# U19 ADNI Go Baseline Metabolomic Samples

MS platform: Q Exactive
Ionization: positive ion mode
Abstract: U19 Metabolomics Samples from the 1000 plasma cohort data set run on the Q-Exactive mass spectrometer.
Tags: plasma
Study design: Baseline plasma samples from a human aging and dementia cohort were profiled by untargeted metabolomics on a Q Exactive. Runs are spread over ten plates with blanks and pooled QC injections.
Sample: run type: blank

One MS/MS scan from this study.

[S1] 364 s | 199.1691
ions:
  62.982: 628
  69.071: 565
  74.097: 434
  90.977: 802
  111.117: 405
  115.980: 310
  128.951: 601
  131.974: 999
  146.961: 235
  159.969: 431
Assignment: C12H23O2+; most likely C12H22O2 as [M+H]+. No structure assigned. Much of the strong signal is not assigned to this ion.
